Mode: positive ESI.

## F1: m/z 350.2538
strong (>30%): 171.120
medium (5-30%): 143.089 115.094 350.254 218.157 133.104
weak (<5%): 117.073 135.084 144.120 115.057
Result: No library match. Candidate ion formulas, none certain: C21H36NOS+ (score 0.34, explains 82%). It comes off at 635 s.

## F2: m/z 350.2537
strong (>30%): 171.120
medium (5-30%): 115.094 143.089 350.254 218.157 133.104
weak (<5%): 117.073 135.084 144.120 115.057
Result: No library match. Candidate ion formulas, none certain: C21H36NOS+ (score 0.33, explains 82%). It comes off at 644 s.

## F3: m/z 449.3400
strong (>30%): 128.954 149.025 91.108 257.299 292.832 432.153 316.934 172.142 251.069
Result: Ion formula probably C26H45N2O4+. This scan alone may not settle the call. It comes off at 663 s.

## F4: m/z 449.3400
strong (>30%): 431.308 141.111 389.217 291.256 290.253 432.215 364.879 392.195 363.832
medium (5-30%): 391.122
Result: Ion formula probably C26H45N2O4+. This scan alone may not settle the call. Some main peaks are unassigned, so the spectrum may be mixed. It comes off at 664 s.

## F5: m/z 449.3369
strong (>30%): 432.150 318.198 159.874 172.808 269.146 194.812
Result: Ion formula probably C26H45N2O4+. This scan alone may not settle the call. It comes off at 671 s.

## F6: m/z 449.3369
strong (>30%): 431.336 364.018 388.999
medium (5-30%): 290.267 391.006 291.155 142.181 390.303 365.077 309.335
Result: Ion formula probably C26H45N2O4+. This scan alone may not settle the call. Some main peaks are unassigned, so the spectrum may be mixed. It comes off at 680 s.

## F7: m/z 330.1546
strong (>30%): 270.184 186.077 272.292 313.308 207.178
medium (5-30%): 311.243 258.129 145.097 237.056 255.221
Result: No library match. No confident formula. Low-mass fragments fit 145.097 C6H13N2O2+. It comes off at 682 s.

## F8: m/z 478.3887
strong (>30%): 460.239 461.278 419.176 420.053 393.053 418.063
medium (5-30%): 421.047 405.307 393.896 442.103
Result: Ion formula probably C29H52NO4+. Some main peaks are unassigned, so the spectrum may be mixed. It comes off at 684 s.

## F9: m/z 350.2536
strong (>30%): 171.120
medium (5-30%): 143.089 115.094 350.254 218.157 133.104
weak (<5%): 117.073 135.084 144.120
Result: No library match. Candidate ion formulas, none certain: C21H36NOS+ (score 0.35, explains 82%). It comes off at 684 s.

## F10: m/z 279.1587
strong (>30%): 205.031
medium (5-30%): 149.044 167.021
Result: The ion is C16H23O4+. This scan alone may not settle the call. Some main peaks are unassigned, so the spectrum may be mixed. It comes off at 690 s.

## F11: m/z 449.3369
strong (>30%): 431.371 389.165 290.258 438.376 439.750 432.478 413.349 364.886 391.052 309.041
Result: Ion formula probably C26H45N2O4+. This scan alone may not settle the call. Some main peaks are unassigned, so the spectrum may be mixed. It comes off at 691 s.

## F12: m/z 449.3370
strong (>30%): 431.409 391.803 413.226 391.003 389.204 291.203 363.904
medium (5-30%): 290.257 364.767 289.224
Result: Ion formula probably C26H45N2O4+. This scan alone may not settle the call. Some main peaks are unassigned, so the spectrum may be mixed. It comes off at 704 s.

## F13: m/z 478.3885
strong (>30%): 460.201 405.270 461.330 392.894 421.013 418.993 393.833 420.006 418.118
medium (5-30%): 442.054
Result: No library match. No confident formula. It comes off at 711 s.

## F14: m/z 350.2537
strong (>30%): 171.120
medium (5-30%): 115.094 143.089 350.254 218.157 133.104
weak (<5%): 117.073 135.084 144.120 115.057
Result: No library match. Candidate ion formulas, none certain: C21H36NOS+ (score 0.34, explains 82%). It comes off at 713 s.

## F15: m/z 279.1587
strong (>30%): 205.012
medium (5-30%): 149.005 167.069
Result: The ion is C16H23O4+. This scan alone may not settle the call. Some main peaks are unassigned, so the spectrum may be mixed. It comes off at 717 s.

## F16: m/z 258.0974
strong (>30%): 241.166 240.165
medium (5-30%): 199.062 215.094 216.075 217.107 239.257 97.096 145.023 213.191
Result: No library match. No confident formula. It comes off at 729 s.

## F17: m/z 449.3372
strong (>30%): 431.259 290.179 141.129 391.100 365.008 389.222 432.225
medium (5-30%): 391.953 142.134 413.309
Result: Ion formula probably C26H45N2O4+. This scan alone may not settle the call. Some main peaks are unassigned, so the spectrum may be mixed. It comes off at 732 s.

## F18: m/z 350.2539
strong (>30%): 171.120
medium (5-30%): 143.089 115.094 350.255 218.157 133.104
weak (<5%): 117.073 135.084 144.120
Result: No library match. Candidate ion formulas, none certain: C21H36NOS+ (score 0.30, explains 82%). It comes off at 737 s.

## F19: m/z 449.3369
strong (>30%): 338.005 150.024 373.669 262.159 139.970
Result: Ion formula probably C26H45N2O4+. This scan alone may not settle the call. It comes off at 747 s.

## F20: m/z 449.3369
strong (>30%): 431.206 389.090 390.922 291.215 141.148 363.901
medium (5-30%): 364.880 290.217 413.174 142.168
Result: Ion formula probably C26H45N2O4+. This scan alone may not settle the call. Some main peaks are unassigned, so the spectrum may be mixed. It comes off at 748 s.

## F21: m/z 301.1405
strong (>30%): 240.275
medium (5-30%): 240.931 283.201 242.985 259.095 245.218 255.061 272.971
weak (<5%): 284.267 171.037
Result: Ion formula probably C16H22NaO4+. This scan alone may not settle the call. It comes off at 757 s.

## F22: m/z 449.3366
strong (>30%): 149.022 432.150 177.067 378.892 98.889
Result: Ion formula probably C26H45N2O4+. This scan alone may not settle the call. It comes off at 757 s.

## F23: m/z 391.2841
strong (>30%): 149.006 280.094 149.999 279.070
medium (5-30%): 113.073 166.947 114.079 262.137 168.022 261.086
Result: The ion is C24H39O4+. This scan alone may not settle the call. Some main peaks are unassigned, so the spectrum may be mixed. It comes off at 763 s.

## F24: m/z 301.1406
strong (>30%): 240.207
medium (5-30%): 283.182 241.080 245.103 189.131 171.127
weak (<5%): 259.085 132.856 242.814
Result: Ion formula probably C16H22NaO4+. This scan alone may not settle the call. It comes off at 766 s.

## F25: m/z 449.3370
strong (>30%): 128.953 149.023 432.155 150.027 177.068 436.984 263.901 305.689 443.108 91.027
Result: Ion formula probably C26H45N2O4+. This scan alone may not settle the call. It comes off at 766 s.

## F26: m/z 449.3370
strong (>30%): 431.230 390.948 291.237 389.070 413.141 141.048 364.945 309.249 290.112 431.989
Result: Ion formula probably C26H45N2O4+. This scan alone may not settle the call. Some main peaks are unassigned, so the spectrum may be mixed. It comes off at 767 s.

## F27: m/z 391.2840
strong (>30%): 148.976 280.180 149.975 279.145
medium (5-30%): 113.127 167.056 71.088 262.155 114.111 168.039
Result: Ion formula probably C24H39O4+. This scan alone may not settle the call. Some main peaks are unassigned, so the spectrum may be mixed. It comes off at 772 s.

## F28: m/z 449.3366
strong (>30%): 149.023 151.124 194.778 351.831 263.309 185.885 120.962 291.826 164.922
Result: Ion formula probably C26H45N2O4+. This scan alone may not settle the call. It comes off at 775 s.

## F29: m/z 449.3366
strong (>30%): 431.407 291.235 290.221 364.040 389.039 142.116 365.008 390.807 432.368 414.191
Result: Ion formula probably C26H45N2O4+. This scan alone may not settle the call. Some main peaks are unassigned, so the spectrum may be mixed. It comes off at 776 s.

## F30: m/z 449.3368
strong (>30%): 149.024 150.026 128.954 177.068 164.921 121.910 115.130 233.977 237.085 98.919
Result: Ion formula probably C26H45N2O4+. This scan alone may not settle the call. It comes off at 784 s.

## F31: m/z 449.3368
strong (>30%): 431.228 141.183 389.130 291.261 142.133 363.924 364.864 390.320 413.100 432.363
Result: Ion formula probably C26H45N2O4+. This scan alone may not settle the call. Some main peaks are unassigned, so the spectrum may be mixed. It comes off at 785 s.

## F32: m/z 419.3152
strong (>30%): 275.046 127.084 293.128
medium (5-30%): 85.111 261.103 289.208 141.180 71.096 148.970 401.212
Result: Ion formula probably C26H43O4+. This scan alone may not settle the call. Some main peaks are unassigned, so the spectrum may be mixed. It comes off at 791 s.

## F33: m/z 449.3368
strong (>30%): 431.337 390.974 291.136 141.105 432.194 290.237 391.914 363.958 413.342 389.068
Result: Ion formula probably C26H45N2O4+. This scan alone may not settle the call. Some main peaks are unassigned, so the spectrum may be mixed. It comes off at 794 s.

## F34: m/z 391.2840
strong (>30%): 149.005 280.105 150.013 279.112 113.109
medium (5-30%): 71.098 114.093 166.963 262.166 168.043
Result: Ion formula probably C24H39O4+. This scan alone may not settle the call. Some main peaks are unassigned, so the spectrum may be mixed. It comes off at 799 s.

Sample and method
MS platform: LTQ Velos ETD
Run type: blank
Method: LC-MS/MS lipidomics, positive mode
Data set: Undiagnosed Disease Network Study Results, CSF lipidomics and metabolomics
